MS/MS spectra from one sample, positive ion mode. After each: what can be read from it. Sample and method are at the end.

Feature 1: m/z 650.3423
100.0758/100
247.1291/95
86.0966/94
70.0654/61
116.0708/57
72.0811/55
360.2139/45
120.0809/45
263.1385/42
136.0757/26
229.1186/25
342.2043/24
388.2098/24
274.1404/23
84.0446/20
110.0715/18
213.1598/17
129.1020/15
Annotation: Likely formula C31H47N5O10 ([M+H]+, ion C31H48N5O10+). Confidence 0.73. Observed at 193 s.
Peaks:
- m/z 70.0654 C4H8N+
- m/z 72.0811 C4H10N+
- m/z 84.0446 C4H6NO+
- m/z 86.0966 C5H12N+
- m/z 100.0758 C5H10NO+
- m/z 110.0715 C5H8N3+
- m/z 116.0708 C5H10NO2+
- m/z 120.0809 C8H10N+
- m/z 129.1020 C6H13N2O+
- m/z 136.0757 C8H10NO+
- m/z 213.1598 C11H21N2O2+
- m/z 229.1186 C10H17N2O4+
- m/z 247.1291 C10H19N2O5+
- m/z 263.1385 C14H19N2O3+
- m/z 274.1404 C11H20N3O5+
- m/z 360.2139 C16H30N3O6+

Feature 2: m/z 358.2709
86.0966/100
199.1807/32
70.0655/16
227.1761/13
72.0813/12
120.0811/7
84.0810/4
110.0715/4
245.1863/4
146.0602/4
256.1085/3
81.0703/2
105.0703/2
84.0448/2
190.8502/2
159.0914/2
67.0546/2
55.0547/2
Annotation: Likely formula C18H35N3O4 ([M+H]+, ion C18H36N3O4+). Confidence 0.96. Observed at 194 s.
Chance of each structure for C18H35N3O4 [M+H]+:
- 0.15 Leu-leu-leu, CC(C)CC(N)C(=O)NC(CC(C)C)C(=O)NC(CC(C)C)C(=O)O
- 0.04 Ile-Ile-Ile, CCC(C)C(N)C(=O)NC(C(=O)NC(C(=O)O)C(C)CC)C(C)CC
- 0.81 other
Peaks:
- m/z 70.0655 C4H8N+
- m/z 72.0813 C4H10N+
- m/z 84.0810 C5H10N+
- m/z 86.0966 C5H12N+
- m/z 120.0811 C8H10N+
- m/z 199.1807 C11H23N2O+
- m/z 227.1761 C12H23N2O2+

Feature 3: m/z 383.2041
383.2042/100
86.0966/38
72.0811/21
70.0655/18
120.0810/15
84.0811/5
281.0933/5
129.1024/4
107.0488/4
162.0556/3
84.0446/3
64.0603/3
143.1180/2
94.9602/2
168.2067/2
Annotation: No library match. Formula candidates: C16H27N6O5+ (score 0.31, explains 82%). By mass alone: 143.1180 C7H15N2O+, 129.1024 C6H13N2O+, 120.0810 C8H10N+, 86.0966 C5H12N+, 84.0811 C5H10N+, 84.0446 C4H6NO+, 72.0811 C4H10N+, 70.0655 C4H8N+. Possible markers: 120.0810 (phenylalanine immonium), 86.0966 (leucine or isoleucine immonium), 70.0655 (proline immonium). Observed at 194 s.

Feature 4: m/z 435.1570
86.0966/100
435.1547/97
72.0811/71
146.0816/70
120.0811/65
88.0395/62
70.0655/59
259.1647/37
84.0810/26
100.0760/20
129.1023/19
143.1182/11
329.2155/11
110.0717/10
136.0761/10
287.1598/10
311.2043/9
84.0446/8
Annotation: Likely formula C19H28N2O6S ([M+Na]+, ion C19H28N2NaO6S+). This scan alone may not settle the call. Confidence 0.81. Observed at 194 s.
Chance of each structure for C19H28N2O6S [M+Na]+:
- 0.13 CC(C)(CO)C(O)C(=O)NCCC(=O)NCCSC(=O)C(O)c1ccccc1 (in silico)
- 0.04 CC(C)(CO)C(O)C(=O)NCCC(=O)NCCSC(=O)Cc1ccc(O)cc1 (in silico)
- 0.83 other
Peaks:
- m/z 70.0655 C4H8N+
- m/z 72.0811 C4H10N+
- m/z 84.0446 C4H6NO+
- m/z 84.0810 C5H10N+
- m/z 86.0966 C5H12N+
- m/z 88.0395 C3H6NO2+
- m/z 100.0760 C5H10NO+
- m/z 120.0811 C8H10N+
- m/z 129.1023 C6H13N2O+
- m/z 136.0761 C8H10NO+
- m/z 143.1182 C7H15N2O+
- m/z 146.0816 C6H12NO3+
- m/z 259.1647 C12H23N2O4+
- m/z 287.1598 C13H23N2O5+
- m/z 435.1547 C19H28N2NaO6S+ precursor

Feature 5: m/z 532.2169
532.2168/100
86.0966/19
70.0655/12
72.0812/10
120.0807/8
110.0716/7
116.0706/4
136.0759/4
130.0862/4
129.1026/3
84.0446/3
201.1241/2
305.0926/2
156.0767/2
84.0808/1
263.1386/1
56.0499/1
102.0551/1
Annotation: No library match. Formula: undetermined. By mass alone: 156.0767 C6H10N3O2+, 136.0759 C8H10NO+, 129.1026 C6H13N2O+, 120.0807 C8H10N+, 116.0706 C5H10NO2+, 110.0716 C5H8N3+, 102.0551 C4H8NO2+, 86.0966 C5H12N+, 84.0808 C5H10N+, 84.0446 C4H6NO+, 72.0812 C4H10N+, 70.0655 C4H8N+, 56.0499 C3H6N+. Possible markers: 136.0759 (tyrosine immonium), 120.0807 (phenylalanine immonium), 110.0716 (histidine immonium). Observed at 195 s.

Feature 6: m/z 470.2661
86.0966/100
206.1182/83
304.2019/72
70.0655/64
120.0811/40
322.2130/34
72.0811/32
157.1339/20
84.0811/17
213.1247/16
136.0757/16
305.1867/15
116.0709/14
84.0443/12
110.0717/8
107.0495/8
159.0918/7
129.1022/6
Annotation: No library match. Formula candidates: C26H36N3O5+ (score 0.10, explains 94%). By mass alone: 159.0918 C10H11N2+, 157.1339 C8H17N2O+, 136.0757 C8H10NO+, 129.1022 C6H13N2O+, 120.0811 C8H10N+, 116.0709 C5H10NO2+, 110.0717 C5H8N3+, 107.0495 C7H7O+, 86.0966 C5H12N+, 84.0811 C5H10N+, 84.0443 C4H6NO+, 72.0811 C4H10N+, 70.0655 C4H8N+. Possible markers: 136.0757 (tyrosine immonium), 120.0811 (phenylalanine immonium), 86.0966 (leucine or isoleucine immonium). Observed at 196 s.

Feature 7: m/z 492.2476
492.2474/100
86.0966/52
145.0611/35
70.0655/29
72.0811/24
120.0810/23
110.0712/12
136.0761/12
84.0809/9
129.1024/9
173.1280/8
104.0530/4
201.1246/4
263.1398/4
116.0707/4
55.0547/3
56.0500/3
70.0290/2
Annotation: Best ion formula, uncertain: C26H35N3NaO5+. Another ion of the same compound would help confirm this. Confidence 0.51. Observed at 196 s.
Peaks:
- m/z 55.0547 C4H7+
- m/z 56.0500 C3H6N+
- m/z 70.0290 C3H4NO+
- m/z 70.0655 C4H8N+
- m/z 72.0811 C4H10N+
- m/z 84.0809 C5H10N+
- m/z 86.0966 C5H12N+
- m/z 110.0712 C5H8N3+
- m/z 116.0707 C5H10NO2+
- m/z 120.0810 C8H10N+
- m/z 129.1024 C6H13N2O+
- m/z 136.0761 C8H10NO+
- m/z 145.0611 C5H9N2O3+
- m/z 173.1280 C8H17N2O2+
- m/z 263.1398 C14H19N2O3+
- m/z 492.2474 C26H35N3NaO5+ precursor

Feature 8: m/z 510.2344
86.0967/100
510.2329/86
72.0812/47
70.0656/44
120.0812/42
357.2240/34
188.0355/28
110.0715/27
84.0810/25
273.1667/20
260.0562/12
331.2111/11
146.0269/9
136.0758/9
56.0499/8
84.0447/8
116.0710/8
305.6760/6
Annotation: Likely formula C20H41NO10S ([M+Na]+, ion C20H41NNaO10S+). Another ion of the same compound would help confirm this. Confidence 0.76. Observed at 196 s.
Peaks:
- m/z 56.0499 C3H6N+
- m/z 70.0656 C4H8N+
- m/z 72.0812 C4H10N+
- m/z 84.0447 C4H6NO+
- m/z 84.0810 C5H10N+
- m/z 86.0967 C5H12N+
- m/z 116.0710 C5H10NO2+
- m/z 120.0812 C8H10N+
- m/z 136.0758 C8H10NO+
- m/z 146.0269 C5H8NO2S+
- m/z 357.2240 C17H34NaO6+
- m/z 510.2329 C20H41NNaO10S+ precursor

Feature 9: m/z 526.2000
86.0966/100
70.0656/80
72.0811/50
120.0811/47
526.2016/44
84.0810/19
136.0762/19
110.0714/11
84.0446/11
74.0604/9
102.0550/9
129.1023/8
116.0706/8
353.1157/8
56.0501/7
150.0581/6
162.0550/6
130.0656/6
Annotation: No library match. Formula candidates: C27H32N3O6S+ (score 0.15, explains 97%); C18H32N5O13+ (score 0.11, explains 94%). By mass alone: 136.0762 C8H10NO+, 130.0656 C9H8N+, 129.1023 C6H13N2O+, 120.0811 C8H10N+, 116.0706 C5H10NO2+, 110.0714 C5H8N3+, 102.0550 C4H8NO2+, 86.0966 C5H12N+, 84.0810 C5H10N+, 84.0446 C4H6NO+, 74.0604 C3H8NO+, 72.0811 C4H10N+, 70.0656 C4H8N+, 56.0501 C3H6N+. Possible markers: 136.0762 (tyrosine immonium), 120.0811 (phenylalanine immonium), 86.0966 (leucine or isoleucine immonium). Observed at 197 s.

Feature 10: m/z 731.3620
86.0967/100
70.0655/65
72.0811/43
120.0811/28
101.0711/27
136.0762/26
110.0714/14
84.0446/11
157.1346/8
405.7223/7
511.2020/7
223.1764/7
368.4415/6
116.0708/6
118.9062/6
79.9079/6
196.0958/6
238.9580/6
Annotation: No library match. Formula: undetermined. By mass alone: 136.0762 C8H10NO+, 120.0811 C8H10N+, 116.0708 C5H10NO2+, 110.0714 C5H8N3+, 101.0711 C4H9N2O+, 86.0967 C5H12N+, 84.0446 C4H6NO+, 72.0811 C4H10N+, 70.0655 C4H8N+. Possible markers: 136.0762 (tyrosine immonium), 120.0811 (phenylalanine immonium), 86.0967 (leucine or isoleucine immonium). Observed at 198 s.

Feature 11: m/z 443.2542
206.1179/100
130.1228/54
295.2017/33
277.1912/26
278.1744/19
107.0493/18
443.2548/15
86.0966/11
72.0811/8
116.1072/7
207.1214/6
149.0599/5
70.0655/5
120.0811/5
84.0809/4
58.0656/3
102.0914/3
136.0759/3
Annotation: Likely formula C25H34N2O5 ([M+H]+, ion C25H35N2O5+). Confidence 0.81. Observed at 198 s.
Chance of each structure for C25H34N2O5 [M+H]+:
- 0.18 O=C(CCc1ccc(O)cc1)NCCCN(CCCCO)C(=O)CCc1ccc(O)cc1 (in silico)
- 0.82 other
Peaks:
- m/z 70.0655 C4H8N+
- m/z 72.0811 C4H10N+
- m/z 86.0966 C5H12N+
- m/z 107.0493 C7H7O+
- m/z 116.1072 C6H14NO+
- m/z 120.0811 C8H10N+
- m/z 130.1228 C7H16NO+
- m/z 149.0599 C9H9O2+
- m/z 206.1179 C12H16NO2+
- m/z 277.1912 C16H25N2O2+
- m/z 278.1744 C16H24NO3+
- m/z 295.2017 C16H27N2O3+
- m/z 443.2548 C25H35N2O5+ precursor

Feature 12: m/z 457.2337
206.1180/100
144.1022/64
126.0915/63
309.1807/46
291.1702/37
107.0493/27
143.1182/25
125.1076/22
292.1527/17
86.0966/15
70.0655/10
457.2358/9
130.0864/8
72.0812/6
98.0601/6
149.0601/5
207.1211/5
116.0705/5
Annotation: Best ion formula, uncertain: C25H33N2O6+. Confidence 0.50. Observed at 198 s.
Chance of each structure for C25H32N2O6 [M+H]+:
- 0.12 O=C(O)CCCN(CCCNC(=O)CCc1ccc(O)cc1)C(=O)CCc1ccc(O)cc1 (in silico)
- 0.88 other
Peaks:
- m/z 70.0655 C4H8N+
- m/z 72.0812 C4H10N+
- m/z 86.0966 C5H12N+
- m/z 98.0601 C5H8NO+
- m/z 107.0493 C7H7O+
- m/z 116.0705 C5H10NO2+
- m/z 125.1076 C7H13N2+
- m/z 126.0915 C7H12NO+
- m/z 130.0864 C6H12NO2+
- m/z 143.1182 C7H15N2O+
- m/z 144.1022 C7H14NO2+
- m/z 149.0601 C9H9O2+
- m/z 206.1180 C12H16NO2+
- m/z 291.1702 C16H23N2O3+
- m/z 309.1807 C16H25N2O4+
- m/z 457.2358 C25H33N2O6+ precursor

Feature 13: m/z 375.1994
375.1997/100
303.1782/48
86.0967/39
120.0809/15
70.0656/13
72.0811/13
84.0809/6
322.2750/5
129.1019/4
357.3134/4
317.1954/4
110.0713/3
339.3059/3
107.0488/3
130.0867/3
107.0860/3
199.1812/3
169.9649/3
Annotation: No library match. Formula: undetermined. By mass alone: 130.0867 C6H12NO2+, 120.0809 C8H10N+, 110.0713 C5H8N3+, 107.0860 C8H11+, 86.0967 C5H12N+, 84.0809 C5H10N+, 72.0811 C4H10N+, 70.0656 C4H8N+. Possible markers: 120.0809 (phenylalanine immonium), 86.0967 (leucine or isoleucine immonium), 70.0656 (proline immonium). Observed at 199 s.

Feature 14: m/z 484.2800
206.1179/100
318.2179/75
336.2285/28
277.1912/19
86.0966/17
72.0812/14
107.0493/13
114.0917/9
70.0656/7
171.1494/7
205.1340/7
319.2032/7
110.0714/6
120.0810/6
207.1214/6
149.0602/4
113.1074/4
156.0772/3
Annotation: Tentatively CC(=O)NCCCCN(CCCNC(=O)CCc1ccc(O)cc1)C(=O)CCc1ccc(O)cc1 (C27H37N3O5, [M+H]+). Confidence 0.65. Observed at 200 s.
Chance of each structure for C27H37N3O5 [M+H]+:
- 0.65 CC(=O)NCCCCN(CCCNC(=O)CCc1ccc(O)cc1)C(=O)CCc1ccc(O)cc1
- 0.35 other
Peaks:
- m/z 70.0656 C4H8N+
- m/z 72.0812 C4H10N+
- m/z 86.0966 C5H12N+
- m/z 107.0493 C7H7O+
- m/z 110.0714 C5H8N3+
- m/z 114.0917 C6H12NO+
- m/z 120.0810 C8H10N+
- m/z 149.0602 C9H9O2+
- m/z 171.1494 C9H19N2O+
- m/z 205.1340 C12H17N2O+
- m/z 206.1179 C12H16NO2+
- m/z 277.1912 C16H25N2O2+
- m/z 318.2179 C18H28N3O2+
- m/z 319.2032 C18H27N2O3+
- m/z 336.2285 C18H30N3O3+

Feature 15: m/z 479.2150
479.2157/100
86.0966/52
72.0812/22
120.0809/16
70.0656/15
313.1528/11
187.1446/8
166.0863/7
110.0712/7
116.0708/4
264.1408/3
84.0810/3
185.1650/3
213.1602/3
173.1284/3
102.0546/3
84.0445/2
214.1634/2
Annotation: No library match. Formula: undetermined. By mass alone: 120.0809 C8H10N+, 116.0708 C5H10NO2+, 110.0712 C5H8N3+, 86.0966 C5H12N+, 84.0810 C5H10N+, 72.0812 C4H10N+, 70.0656 C4H8N+. Possible markers: 120.0809 (phenylalanine immonium), 86.0966 (leucine or isoleucine immonium), 70.0656 (proline immonium). Observed at 200 s.

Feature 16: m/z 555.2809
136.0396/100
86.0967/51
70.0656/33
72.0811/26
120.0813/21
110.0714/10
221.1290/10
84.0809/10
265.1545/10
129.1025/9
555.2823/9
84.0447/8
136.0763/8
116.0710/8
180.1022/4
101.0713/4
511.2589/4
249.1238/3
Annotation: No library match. Formula candidates: C29H39N4O7+ (score 0.12, explains 98%). By mass alone: 136.0763 C8H10NO+, 129.1025 C6H13N2O+, 120.0813 C8H10N+, 116.0710 C5H10NO2+, 110.0714 C5H8N3+, 86.0967 C5H12N+, 84.0809 C5H10N+, 84.0447 C4H6NO+, 72.0811 C4H10N+, 70.0656 C4H8N+. Possible markers: 120.0813 (phenylalanine immonium), 86.0967 (leucine or isoleucine immonium), 70.0656 (proline immonium). Observed at 200 s.

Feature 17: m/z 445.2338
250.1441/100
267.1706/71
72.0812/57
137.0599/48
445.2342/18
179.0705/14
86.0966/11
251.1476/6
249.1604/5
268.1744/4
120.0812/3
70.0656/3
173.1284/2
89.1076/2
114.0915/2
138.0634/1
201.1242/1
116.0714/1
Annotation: Tentatively JBIR-94, COc1cc(CCC(=O)NCCCCNC(=O)CCc2ccc(O)c(OC)c2)ccc1O (C24H32N2O6, [M+H]+). Likely class: Phenols. Confidence 0.70. Observed at 201 s.
Chance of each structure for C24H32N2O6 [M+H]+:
- 0.70 JBIR-94, COc1cc(CCC(=O)NCCCCNC(=O)CCc2ccc(O)c(OC)c2)ccc1O
- 0.30 other
Peaks:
- m/z 72.0812 C4H10N+
- m/z 86.0966 C5H12N+
- m/z 137.0599 C8H9O2+
- m/z 179.0705 C10H11O3+
- m/z 249.1604 C14H21N2O2+
- m/z 250.1441 C14H20NO3+
- m/z 267.1706 C14H23N2O3+
- m/z 445.2342 C24H33N2O6+ precursor

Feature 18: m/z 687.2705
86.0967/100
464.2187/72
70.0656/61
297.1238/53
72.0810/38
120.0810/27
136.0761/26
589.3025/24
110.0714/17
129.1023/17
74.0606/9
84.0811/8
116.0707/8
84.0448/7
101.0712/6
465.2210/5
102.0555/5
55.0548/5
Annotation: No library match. Formula: undetermined. By mass alone: 136.0761 C8H10NO+, 129.1023 C6H13N2O+, 120.0810 C8H10N+, 116.0707 C5H10NO2+, 110.0714 C5H8N3+, 102.0555 C4H8NO2+, 101.0712 C4H9N2O+, 86.0967 C5H12N+, 84.0811 C5H10N+, 84.0448 C4H6NO+, 74.0606 C3H8NO+, 72.0810 C4H10N+, 70.0656 C4H8N+. Possible markers: 136.0761 (tyrosine immonium), 120.0810 (phenylalanine immonium), 110.0714 (histidine immonium). Observed at 201 s.

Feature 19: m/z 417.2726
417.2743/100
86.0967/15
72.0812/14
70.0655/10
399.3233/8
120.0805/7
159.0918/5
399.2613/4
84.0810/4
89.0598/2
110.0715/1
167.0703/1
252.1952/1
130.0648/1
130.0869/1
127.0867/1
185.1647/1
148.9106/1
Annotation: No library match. Formula candidates: C22H38N2NaO4+ (score 0.29, explains 86%). By mass alone: 159.0918 C10H11N2+, 130.0869 C6H12NO2+, 130.0648 C9H8N+, 127.0867 C6H11N2O+, 120.0805 C8H10N+, 110.0715 C5H8N3+, 89.0598 C4H9O2+, 86.0967 C5H12N+, 84.0810 C5H10N+, 72.0812 C4H10N+, 70.0655 C4H8N+. Possible markers: 159.0918 (tryptophan immonium), 120.0805 (phenylalanine immonium), 86.0967 (leucine or isoleucine immonium). Observed at 202 s.

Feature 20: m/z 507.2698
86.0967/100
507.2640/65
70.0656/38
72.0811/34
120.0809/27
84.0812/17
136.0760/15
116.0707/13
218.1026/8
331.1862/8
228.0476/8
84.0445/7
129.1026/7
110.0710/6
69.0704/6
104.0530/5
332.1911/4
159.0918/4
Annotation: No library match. Formula candidates: C26H39N2O8+ (score 0.46, explains 83%). By mass alone: 136.0760 C8H10NO+, 129.1026 C6H13N2O+, 120.0809 C8H10N+, 116.0707 C5H10NO2+, 110.0710 C5H8N3+, 86.0967 C5H12N+, 84.0812 C5H10N+, 84.0445 C4H6NO+, 72.0811 C4H10N+, 70.0656 C4H8N+, 69.0704 C5H9+. Possible markers: 120.0809 (phenylalanine immonium), 86.0967 (leucine or isoleucine immonium), 84.0812 (lysine or pipecolate immonium). Observed at 203 s.

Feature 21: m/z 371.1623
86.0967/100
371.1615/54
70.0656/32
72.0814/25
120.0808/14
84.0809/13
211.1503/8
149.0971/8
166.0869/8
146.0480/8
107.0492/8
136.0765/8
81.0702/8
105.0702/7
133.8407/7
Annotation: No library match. Formula: undetermined. By mass alone: 166.0869 C9H12NO2+, 136.0765 C8H10NO+, 120.0808 C8H10N+, 107.0492 C7H7O+, 105.0702 C8H9+, 86.0967 C5H12N+, 84.0809 C5H10N+, 81.0702 C6H9+, 72.0814 C4H10N+, 70.0656 C4H8N+. Possible markers: 86.0967 (leucine or isoleucine immonium), 70.0656 (proline immonium). Observed at 203 s.

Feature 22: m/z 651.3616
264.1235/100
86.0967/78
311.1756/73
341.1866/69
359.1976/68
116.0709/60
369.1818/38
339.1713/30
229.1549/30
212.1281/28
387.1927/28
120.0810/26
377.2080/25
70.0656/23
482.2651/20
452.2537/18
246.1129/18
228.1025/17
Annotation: Best ion formula, uncertain: C32H51N4O10+. Confidence 0.64. Observed at 203 s.
Peaks:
- m/z 70.0656 C4H8N+
- m/z 86.0967 C5H12N+
- m/z 116.0709 C5H10NO2+
- m/z 120.0810 C8H10N+
- m/z 212.1281 C11H18NO3+
- m/z 228.1025 C14H14NO2+
- m/z 229.1549 C11H21N2O3+
- m/z 246.1129 C14H16NO3+
- m/z 264.1235 C14H18NO4+
- m/z 311.1756 C19H23N2O2+
- m/z 339.1713 C20H23N2O3+
- m/z 341.1866 C20H25N2O3+
- m/z 359.1976 C20H27N2O4+
- m/z 369.1818 C21H25N2O4+
- m/z 377.2080 C20H29N2O5+
- m/z 387.1927 C21H27N2O5+
- m/z 452.2537 C23H36N2O7+•

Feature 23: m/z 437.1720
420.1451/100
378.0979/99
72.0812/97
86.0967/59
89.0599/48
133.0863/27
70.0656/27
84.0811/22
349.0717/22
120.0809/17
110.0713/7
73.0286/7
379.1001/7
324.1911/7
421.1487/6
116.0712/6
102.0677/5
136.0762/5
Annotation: Best ion formula, uncertain: C24H25N2O6+. Confidence 0.82. Observed at 204 s.
Peaks:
- m/z 70.0656 C4H8N+
- m/z 72.0812 C4H10N+
- m/z 73.0286 C3H5O2+
- m/z 84.0811 C5H10N+
- m/z 86.0967 C5H12N+
- m/z 116.0712 C5H10NO2+
- m/z 120.0809 C8H10N+
- m/z 136.0762 C8H10NO+
- m/z 349.0717 C20H13O6+ loss of C4H12N2
- m/z 378.0979 C21H16NO6+ loss of C3H9N
- m/z 420.1451 C24H22NO6+ loss of NH3

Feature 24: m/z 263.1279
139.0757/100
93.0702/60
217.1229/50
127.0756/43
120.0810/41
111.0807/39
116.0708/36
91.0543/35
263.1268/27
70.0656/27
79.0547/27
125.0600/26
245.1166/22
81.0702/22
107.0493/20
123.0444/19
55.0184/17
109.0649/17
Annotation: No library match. Formula: undetermined. Neutral losses: H2O to 245.1166, CH2O2 to 217.1229. By mass alone: 127.0756 C7H11O2+, 125.0600 C7H9O2+, 123.0444 C7H7O2+, 120.0810 C8H10N+, 116.0708 C5H10NO2+, 111.0807 C7H11O+, 109.0649 C7H9O+, 107.0493 C7H7O+, 93.0702 C7H9+, 91.0543 C7H7+, 81.0702 C6H9+, 79.0547 C6H7+, 70.0656 C4H8N+, 55.0184 C3H3O+. Possible markers: 120.0810 (phenylalanine immonium), 91.0543 (benzyl or tropylium), 70.0656 (proline immonium). Observed at 204 s.

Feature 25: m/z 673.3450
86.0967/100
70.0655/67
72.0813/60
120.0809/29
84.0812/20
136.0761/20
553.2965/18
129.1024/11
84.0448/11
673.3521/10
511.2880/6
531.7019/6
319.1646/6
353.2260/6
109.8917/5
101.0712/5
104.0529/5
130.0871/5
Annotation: Best ion formula, uncertain: C32H50N4NaO10+. This scan alone may not settle the call. Confidence 0.52. Observed at 205 s.
Peaks:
- m/z 70.0655 C4H8N+
- m/z 72.0813 C4H10N+
- m/z 84.0448 C4H6NO+
- m/z 84.0812 C5H10N+
- m/z 86.0967 C5H12N+
- m/z 101.0712 C4H9N2O+
- m/z 120.0809 C8H10N+
- m/z 129.1024 C6H13N2O+
- m/z 130.0871 C6H12NO2+
- m/z 136.0761 C8H10NO+
- m/z 553.2965 C25H44N3NaO9+•

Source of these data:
Source: Mus musculus
Acquired on: Q Exactive
Preparation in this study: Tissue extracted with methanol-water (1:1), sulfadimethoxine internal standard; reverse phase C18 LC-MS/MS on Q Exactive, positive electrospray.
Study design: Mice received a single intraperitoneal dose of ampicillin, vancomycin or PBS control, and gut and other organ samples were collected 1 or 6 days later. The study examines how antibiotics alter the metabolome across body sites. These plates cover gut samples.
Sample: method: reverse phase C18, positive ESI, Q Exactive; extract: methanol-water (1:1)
Title: ABX 3D Mouse Plates 1-16
